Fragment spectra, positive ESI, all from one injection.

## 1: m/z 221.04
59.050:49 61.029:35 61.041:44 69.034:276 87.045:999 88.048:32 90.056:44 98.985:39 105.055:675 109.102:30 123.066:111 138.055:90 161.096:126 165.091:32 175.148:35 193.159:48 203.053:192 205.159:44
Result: By mass alone: 69.034 C4H5O+. tR 287 s.

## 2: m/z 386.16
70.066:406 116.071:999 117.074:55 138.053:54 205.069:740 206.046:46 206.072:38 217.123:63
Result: By mass alone: 116.071 C5H10NO2+, 70.066 C4H8N+. tR 306 s.

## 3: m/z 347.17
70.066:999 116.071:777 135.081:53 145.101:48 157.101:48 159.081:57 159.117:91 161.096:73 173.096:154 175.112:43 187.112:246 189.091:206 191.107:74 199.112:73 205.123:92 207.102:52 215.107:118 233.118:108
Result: By mass alone: 116.071 C5H10NO2+, 70.066 C4H8N+. tR 307 s.

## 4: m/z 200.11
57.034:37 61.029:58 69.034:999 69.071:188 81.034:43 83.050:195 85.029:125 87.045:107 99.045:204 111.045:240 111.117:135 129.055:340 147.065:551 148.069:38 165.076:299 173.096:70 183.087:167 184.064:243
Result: By mass alone: 111.117 C8H15+, 83.050 C5H7O+, 69.071 C5H9+, 69.034 C4H5O+. tR 277 s.

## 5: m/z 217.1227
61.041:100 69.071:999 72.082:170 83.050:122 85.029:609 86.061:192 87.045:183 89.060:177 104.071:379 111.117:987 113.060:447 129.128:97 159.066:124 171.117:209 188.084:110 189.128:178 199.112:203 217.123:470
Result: By mass alone: 171.117 C13H15+, 113.060 C6H9O2+, 111.117 C8H15+, 87.045 C4H7O2+, 85.029 C4H5O2+, 83.050 C5H7O+, 72.082 C4H10N+, 69.071 C5H9+. tR 298 s.

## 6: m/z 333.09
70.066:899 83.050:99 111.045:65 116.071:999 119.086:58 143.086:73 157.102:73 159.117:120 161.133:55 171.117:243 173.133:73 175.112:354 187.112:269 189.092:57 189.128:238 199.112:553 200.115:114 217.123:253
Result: By mass alone: 171.117 C13H15+, 159.117 C12H15+, 157.102 C12H13+, 143.086 C11H11+, 119.086 C9H11+, 116.071 C5H10NO2+, 111.045 C6H7O2+, 83.050 C5H7O+, 70.066 C4H8N+. tR 300 s.

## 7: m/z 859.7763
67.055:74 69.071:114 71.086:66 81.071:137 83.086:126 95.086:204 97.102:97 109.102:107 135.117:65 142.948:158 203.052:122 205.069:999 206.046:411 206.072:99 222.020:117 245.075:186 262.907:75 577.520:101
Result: By mass alone: 109.102 C8H13+, 97.102 C7H13+, 95.086 C7H11+, 83.086 C6H11+, 81.071 C6H9+, 71.086 C5H11+, 69.071 C5H9+, 67.055 C5H7+. tR 283 s.

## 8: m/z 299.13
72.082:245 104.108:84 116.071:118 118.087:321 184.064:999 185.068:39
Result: By mass alone: 72.082 C4H10N+. tR 277 s.

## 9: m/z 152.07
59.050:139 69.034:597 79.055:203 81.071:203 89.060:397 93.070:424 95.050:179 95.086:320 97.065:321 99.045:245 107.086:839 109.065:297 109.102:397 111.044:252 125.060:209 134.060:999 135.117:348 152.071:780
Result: By mass alone: 111.044 C6H7O2+, 109.065 C7H9O+, 99.045 C5H7O2+, 97.065 C6H9O+, 95.050 C6H7O+, 93.070 C7H9+, 89.060 C4H9O2+, 81.071 C6H9+, 79.055 C6H7+, 69.034 C4H5O+, 59.050 C3H7O+. tR 285 s.

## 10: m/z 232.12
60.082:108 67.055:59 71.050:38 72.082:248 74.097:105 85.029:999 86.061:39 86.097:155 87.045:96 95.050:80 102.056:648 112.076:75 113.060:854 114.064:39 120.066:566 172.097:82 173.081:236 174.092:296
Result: By mass alone: 120.066 C4H10NO3+, 113.060 C6H9O2+, 112.076 C6H10NO+, 102.056 C4H8NO2+, 95.050 C6H7O+, 87.045 C4H7O2+, 86.097 C5H12N+, 85.029 C4H5O2+, 74.097 C4H12N+, 72.082 C4H10N+, 67.055 C5H7+, 60.082 C3H10N+. tR 304 s.

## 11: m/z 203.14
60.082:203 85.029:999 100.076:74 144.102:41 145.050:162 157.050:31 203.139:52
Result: By mass alone: 100.076 C5H10NO+, 85.029 C4H5O2+, 60.082 C3H10N+. tR 280 s.

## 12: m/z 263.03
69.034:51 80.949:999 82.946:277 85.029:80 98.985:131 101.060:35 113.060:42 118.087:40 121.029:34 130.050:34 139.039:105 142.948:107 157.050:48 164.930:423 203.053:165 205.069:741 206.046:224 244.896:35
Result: By mass alone: 85.029 C4H5O2+, 69.034 C4H5O+. tR 291 s.

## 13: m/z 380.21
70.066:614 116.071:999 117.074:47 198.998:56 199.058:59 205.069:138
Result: By mass alone: 116.071 C5H10NO2+, 70.066 C4H8N+. tR 301 s.

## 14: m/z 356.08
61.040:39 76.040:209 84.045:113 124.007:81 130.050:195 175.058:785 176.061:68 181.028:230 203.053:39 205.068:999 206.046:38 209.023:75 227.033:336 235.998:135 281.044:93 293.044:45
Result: By mass alone: 130.050 C5H8NO3+, 84.045 C4H6NO+, 76.040 C2H6NO2+. tR 282 s.

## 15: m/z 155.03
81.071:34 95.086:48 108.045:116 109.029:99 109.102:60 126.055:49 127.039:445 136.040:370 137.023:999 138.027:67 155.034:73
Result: No confident match or formula. tR 296 s.

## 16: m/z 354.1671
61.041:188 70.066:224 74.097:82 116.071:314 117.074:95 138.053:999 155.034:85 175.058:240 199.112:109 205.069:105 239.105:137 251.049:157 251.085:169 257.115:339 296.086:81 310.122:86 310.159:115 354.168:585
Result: By mass alone: 116.071 C5H10NO2+, 74.097 C4H12N+, 70.066 C4H8N+. tR 300 s.

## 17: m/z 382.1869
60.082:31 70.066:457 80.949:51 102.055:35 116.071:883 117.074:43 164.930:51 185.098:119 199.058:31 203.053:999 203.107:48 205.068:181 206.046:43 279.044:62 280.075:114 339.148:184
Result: By mass alone: 116.071 C5H10NO2+, 70.066 C4H8N+. tR 294 s.

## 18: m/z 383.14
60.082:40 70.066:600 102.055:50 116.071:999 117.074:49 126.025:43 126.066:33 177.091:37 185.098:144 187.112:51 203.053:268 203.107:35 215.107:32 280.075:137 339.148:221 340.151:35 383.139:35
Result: By mass alone: 116.071 C5H10NO2+, 102.055 C4H8NO2+, 70.066 C4H8N+. tR 302 s.

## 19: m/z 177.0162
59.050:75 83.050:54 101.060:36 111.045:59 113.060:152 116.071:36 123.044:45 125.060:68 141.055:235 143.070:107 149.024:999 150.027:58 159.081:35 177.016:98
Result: No confident match or formula. tR 299 s.

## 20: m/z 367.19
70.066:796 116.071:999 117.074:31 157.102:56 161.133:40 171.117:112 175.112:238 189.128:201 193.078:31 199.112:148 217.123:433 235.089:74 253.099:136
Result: By mass alone: 171.117 C13H15+, 157.102 C12H13+, 116.071 C5H10NO2+, 70.066 C4H8N+. tR 307 s.

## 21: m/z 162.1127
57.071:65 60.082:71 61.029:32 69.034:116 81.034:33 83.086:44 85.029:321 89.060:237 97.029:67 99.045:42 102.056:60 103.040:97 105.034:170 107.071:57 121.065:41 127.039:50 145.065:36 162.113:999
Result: By mass alone: 107.071 C4H11O3+, 103.040 C4H7O3+, 102.056 C4H8NO2+, 89.060 C4H9O2+, 83.086 C6H11+, 61.029 C2H5O2+, 60.082 C3H10N+, 57.071 C4H9+. tR 284 s.

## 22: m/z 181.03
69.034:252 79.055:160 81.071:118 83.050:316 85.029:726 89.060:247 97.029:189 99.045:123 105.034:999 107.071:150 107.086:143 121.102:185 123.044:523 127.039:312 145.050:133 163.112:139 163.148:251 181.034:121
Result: By mass alone: 89.060 C4H9O2+, 85.029 C4H5O2+. tR 279 s.

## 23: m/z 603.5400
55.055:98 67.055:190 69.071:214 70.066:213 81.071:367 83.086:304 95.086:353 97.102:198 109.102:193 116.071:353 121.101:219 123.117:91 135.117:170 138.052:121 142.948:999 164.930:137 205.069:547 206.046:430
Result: By mass alone: 123.117 C9H15+, 121.101 C9H13+, 116.071 C5H10NO2+, 109.102 C8H13+, 97.102 C7H13+, 95.086 C7H11+, 83.086 C6H11+, 81.071 C6H9+, 70.066 C4H8N+, 69.071 C5H9+, 67.055 C5H7+, 55.055 C4H7+. tR 294 s.

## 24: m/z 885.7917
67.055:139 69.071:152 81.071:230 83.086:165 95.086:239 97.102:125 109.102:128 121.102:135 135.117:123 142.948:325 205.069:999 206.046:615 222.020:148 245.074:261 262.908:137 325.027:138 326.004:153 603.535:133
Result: By mass alone: 121.102 C9H13+, 109.102 C8H13+, 97.102 C7H13+, 95.086 C7H11+, 83.086 C6H11+, 81.071 C6H9+, 69.071 C5H9+, 67.055 C5H7+. tR 283 s.

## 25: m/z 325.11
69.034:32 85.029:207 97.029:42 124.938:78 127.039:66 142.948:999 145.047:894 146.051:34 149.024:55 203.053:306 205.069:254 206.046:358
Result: By mass alone: 85.029 C4H5O2+. tR 284 s.

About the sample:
Sample origin: Aspergillus aculeatus
Acquired on: Q Exactive
Data set: FAC-MS A terreus
Accession: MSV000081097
